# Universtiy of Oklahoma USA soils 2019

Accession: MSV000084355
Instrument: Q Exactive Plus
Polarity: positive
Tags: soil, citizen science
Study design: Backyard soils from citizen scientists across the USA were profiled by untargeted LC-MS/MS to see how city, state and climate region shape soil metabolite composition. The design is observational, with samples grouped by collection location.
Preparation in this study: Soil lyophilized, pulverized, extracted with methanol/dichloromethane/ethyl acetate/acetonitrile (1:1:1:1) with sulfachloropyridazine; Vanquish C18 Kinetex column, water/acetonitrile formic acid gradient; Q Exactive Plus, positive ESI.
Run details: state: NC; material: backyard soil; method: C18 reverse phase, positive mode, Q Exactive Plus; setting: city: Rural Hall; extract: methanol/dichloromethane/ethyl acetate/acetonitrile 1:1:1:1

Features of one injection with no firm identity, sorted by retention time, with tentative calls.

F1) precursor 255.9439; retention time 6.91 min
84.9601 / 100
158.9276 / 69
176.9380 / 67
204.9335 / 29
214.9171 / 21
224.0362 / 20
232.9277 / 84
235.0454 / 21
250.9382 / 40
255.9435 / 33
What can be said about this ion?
Reads as inorganic or metal-containing ion. (p = 0.80)

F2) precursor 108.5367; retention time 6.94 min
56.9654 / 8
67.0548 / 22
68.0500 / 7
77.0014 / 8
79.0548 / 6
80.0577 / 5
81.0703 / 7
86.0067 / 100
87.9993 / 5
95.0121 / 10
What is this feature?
Unknown.

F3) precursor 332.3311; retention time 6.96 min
58.0658 / 37 (C3H8N+)
65.0391 / 2
91.0546 / 98 (C7H7+)
240.2682 / 26 (C16H34N+ (C7H8 lost))
332.3306 / 100 (precursor)
What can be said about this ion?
[M]+ of C23H42N; probably Benzyl-dimethyl-tetradecylammonium, CCCCCCCCCCCCCC[N+](C)(C)Cc1ccccc1 or a near isomer. (p = 0.80).
Ranked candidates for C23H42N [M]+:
Benzyl-dimethyl-tetradecylammonium, CCCCCCCCCCCCCC[N+](C)(C)Cc1ccccc1 (0.80)
not listed (0.20)

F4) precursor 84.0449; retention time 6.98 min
56.0502 / 23 (C3H6N+ (CO lost))
80.0038 / 1
84.0448 / 100 (precursor)
Annotation?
Likely formula C4H5NO ([M+H]+, ion C4H6NO+). A better scan would help confirm this. (p = 0.79)

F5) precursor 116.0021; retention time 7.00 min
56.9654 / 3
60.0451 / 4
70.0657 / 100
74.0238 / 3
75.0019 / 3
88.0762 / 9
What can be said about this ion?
No annotation.

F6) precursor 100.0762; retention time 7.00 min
55.0185 / 4 (C3H3O+ (C2H7N lost))
55.0549 / 23 (C4H7+ (CH3NO lost))
57.0705 / 9 (C4H9+ (HNCO lost))
72.0813 / 5 (C4H10N+ (CO lost))
82.0292 / 3
82.0656 / 4 (C5H8N+ (H2O lost))
83.0132 / 13
83.0495 / 12 (C5H7O+ (NH3 lost))
83.0860 / 20
100.0760 / 100 (precursor)
What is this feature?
Likely formula C5H9NO ([M+H]+, ion C5H10NO+). (p = 0.72)

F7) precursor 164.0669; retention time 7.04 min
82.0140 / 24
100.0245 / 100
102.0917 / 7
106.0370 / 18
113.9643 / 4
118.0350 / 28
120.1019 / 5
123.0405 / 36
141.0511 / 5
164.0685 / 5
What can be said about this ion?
Reads as magnesium adduct ion (MgC6H10N3O+). (p = 0.56)

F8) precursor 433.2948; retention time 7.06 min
89.0600 / 7
131.0853 / 19 (C10H11+)
133.0857 / 7
143.0855 / 6 (C11H11+)
173.1323 / 100 (C13H17+)
185.1325 / 15 (C14H17+)
255.2105 / 20 (C19H27+ (C7H14O5 lost))
327.2316 / 9 (C22H31O2+ (C4H10O3 lost))
404.8480 / 2
Annotation?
Tentatively CC(C)c1ccc2c(c1)CCC1C(C)(C(=O)OCCOCCOCCO)CCCC21C (C26H40O5, [M+H]+). (p = 0.68).
Ranked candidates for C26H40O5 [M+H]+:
CC(C)c1ccc2c(c1)CCC1C(C)(C(=O)OCCOCCOCCO)CCCC21C (0.68)
not listed (0.32)

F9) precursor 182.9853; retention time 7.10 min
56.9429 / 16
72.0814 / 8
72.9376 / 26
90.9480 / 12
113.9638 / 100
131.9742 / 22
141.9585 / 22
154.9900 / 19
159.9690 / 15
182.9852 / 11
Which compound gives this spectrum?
Reads as inorganic or metal-containing ion. (p = 0.80)

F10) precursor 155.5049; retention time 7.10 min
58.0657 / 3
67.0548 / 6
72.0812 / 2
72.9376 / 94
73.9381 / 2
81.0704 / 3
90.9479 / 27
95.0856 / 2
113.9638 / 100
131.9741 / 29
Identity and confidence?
Reads as inorganic or metal-containing ion. (p = 0.80)

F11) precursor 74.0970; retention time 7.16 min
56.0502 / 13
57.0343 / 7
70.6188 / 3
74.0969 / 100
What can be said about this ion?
The ion is C4H12N+. A better scan would help confirm this.

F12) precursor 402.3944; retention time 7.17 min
57.0706 / 7 (C4H9+)
70.0656 / 12 (C4H8N+)
71.0859 / 1
88.0760 / 13 (C4H10NO+)
102.0916 / 11 (C5H12NO+)
340.3565 / 38 (C22H46NO+ (C2H6O2 lost))
384.3832 / 4 (C24H50NO2+ (H2O lost))
402.3936 / 100 (precursor)
Annotation?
[M+H]+ of C24H51NO3; a weak lead is 2-[2-(2-hydroxyethoxy)ethyl-octadecylamino]ethanol, CCCCCCCCCCCCCCCCCCN(CCO)CCOCCO or something close to it. (p = 0.64).
Ranked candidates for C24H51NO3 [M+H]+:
2-[2-(2-hydroxyethoxy)ethyl-octadecylamino]ethanol, CCCCCCCCCCCCCCCCCCN(CCO)CCOCCO (0.64)
not listed (0.36)

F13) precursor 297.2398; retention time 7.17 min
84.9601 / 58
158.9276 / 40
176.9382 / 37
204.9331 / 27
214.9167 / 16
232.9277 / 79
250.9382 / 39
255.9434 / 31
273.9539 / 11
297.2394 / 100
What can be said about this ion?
Reads as inorganic or metal-containing ion. (p = 0.80)

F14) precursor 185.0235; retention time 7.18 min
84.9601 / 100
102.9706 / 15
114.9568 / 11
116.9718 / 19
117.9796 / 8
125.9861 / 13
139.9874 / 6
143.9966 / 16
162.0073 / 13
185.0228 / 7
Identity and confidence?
Reads as inorganic or metal-containing ion. (p = 0.80)

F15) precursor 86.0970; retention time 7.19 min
58.0658 / 12 (C3H8N+ (C2H4 lost))
69.0341 / 13
69.0704 / 24 (C5H9+ (NH3 lost))
86.0968 / 100 (precursor)
Identity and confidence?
Likely formula C5H11N ([M+H]+, ion C5H12N+). (p = 0.90).
Ranked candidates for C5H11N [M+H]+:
Piperidine, C1CCNCC1 (0.41)
3-methylbutan-1-imine, CC(C)CC=N (0.10)
2-methylbutan-1-imine, CCC(C)C=N (0.04)
not listed (0.45)

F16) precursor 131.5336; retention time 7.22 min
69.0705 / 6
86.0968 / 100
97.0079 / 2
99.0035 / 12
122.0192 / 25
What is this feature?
Unknown.

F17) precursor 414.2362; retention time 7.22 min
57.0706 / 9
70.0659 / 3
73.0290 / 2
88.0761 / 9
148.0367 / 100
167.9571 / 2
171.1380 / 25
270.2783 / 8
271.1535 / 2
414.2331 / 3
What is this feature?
Fragments with one fitting formula: 88.0761 C4H10NO+, 57.0706 C4H9+.

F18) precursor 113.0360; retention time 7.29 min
68.0500 / 2
69.0340 / 28
70.0293 / 39 (C3H4NO+ (HNCO lost))
72.0816 / 1
86.0603 / 7
90.0011 / 1
95.0238 / 3 (C4H3N2O+ (H2O lost))
95.0605 / 2
96.0083 / 19 (C4H2NO2+ (NH3 lost))
113.0347 / 100 (precursor)
What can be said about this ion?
Tentatively Uracil, O=c1cc[nH]c(=O)[nH]1 (C4H4N2O2, [M+H]+). (p = 0.52).
Ranked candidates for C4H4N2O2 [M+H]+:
Uracil, O=c1cc[nH]c(=O)[nH]1 (0.52)
not listed (0.48)

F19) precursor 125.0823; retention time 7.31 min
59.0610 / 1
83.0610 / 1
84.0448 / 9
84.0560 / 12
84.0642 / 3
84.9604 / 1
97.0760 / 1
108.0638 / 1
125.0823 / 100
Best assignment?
Fragments with one fitting formula: 97.0760 C5H9N2+, 84.0448 C4H6NO+, 83.0610 C4H7N2+, 59.0610 C2H7N2+.

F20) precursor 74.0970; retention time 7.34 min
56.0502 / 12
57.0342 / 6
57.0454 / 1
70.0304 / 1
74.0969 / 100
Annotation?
The ion is C4H12N+. A better scan would help confirm this.

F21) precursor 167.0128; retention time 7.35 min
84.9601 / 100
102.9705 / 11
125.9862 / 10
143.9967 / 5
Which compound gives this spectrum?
Reads as calcium adduct ion (CaC5H7N2O2+). (p = 0.89)

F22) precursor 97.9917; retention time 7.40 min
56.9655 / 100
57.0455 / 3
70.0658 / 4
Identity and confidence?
Reads as inorganic or metal-containing ion. A better scan would help confirm this. (p = 0.63)

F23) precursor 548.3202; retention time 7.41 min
57.0706 / 4 (C4H9+)
93.0702 / 4 (C7H9+)
105.0702 / 4 (C8H9+)
121.1009 / 8 (C9H13+)
207.1378 / 9 (C13H19O2+)
234.1479 / 23
252.1593 / 4
376.1740 / 3 (C18H27NNaO6+ (C10H20O2 lost))
488.2982 / 9 (C26H43NNaO6+ (C2H4O2 lost))
548.3187 / 100 (precursor)
Identity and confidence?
Likely formula C28H47NO8 ([M+Na]+, ion C28H47NNaO8+). A better scan would help confirm this. (p = 0.90)

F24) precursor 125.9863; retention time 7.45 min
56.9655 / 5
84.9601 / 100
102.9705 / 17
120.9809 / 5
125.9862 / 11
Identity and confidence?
Reads as calcium adduct ion (CaC3H4NO2+). (p = 0.65)

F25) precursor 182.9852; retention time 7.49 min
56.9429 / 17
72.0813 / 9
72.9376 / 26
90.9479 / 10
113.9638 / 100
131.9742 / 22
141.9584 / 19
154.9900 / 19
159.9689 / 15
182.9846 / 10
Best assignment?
Reads as inorganic or metal-containing ion. (p = 0.80)

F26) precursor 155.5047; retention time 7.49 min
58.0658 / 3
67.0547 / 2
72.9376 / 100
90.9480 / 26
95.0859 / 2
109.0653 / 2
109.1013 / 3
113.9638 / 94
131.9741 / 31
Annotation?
Reads as inorganic or metal-containing ion. (p = 0.80)

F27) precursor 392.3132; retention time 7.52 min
69.0704 / 37 (C5H9+)
81.0189 / 36
142.1587 / 36 (C9H20N+)
149.0230 / 45
154.1589 / 60 (C10H20N+)
262.1771 / 100 (C14H25NNaO2+ (C8H18O lost))
318.1805 / 34
346.2118 / 67
364.2228 / 49
392.3113 / 36 (precursor)
Which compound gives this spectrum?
Ion formula probably C22H43NNaO3+. Another ion of the same compound would help confirm this. (p = 0.82)

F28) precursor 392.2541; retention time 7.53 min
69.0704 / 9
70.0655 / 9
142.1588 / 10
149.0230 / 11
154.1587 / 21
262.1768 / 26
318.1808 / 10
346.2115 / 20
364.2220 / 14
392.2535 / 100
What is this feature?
Neutral losses: C2H4 to 364.2220, C2H6O to 346.2115. Fragments with one fitting formula: 154.1587 C10H20N+, 142.1588 C9H20N+, 70.0655 C4H8N+, 69.0704 C5H9+. Candidate ion formulas, none certain: C21H34N3O4+ (score 0.45, explains 96%).

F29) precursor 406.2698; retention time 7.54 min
55.0548 / 8 (C4H7+)
69.0704 / 6 (C5H9+)
70.0657 / 10 (C4H8N+)
98.0238 / 6 (C4H4NO2+)
156.1746 / 12 (C10H22N+)
168.1745 / 28 (C11H22N+)
332.1968 / 6 (C18H26N3O3+ (C4H10O lost))
360.2262 / 14 (C20H30N3O3+ (C2H6O lost))
378.2379 / 14 (C20H32N3O4+ (C2H4 lost))
406.2685 / 100 (precursor)
What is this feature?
Likely formula C22H35N3O4 ([M+H]+, ion C22H36N3O4+). (p = 0.75)

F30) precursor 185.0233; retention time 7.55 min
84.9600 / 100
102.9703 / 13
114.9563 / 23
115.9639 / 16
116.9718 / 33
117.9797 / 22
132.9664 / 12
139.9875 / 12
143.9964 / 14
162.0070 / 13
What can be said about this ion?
Reads as inorganic or metal-containing ion. (p = 0.80)
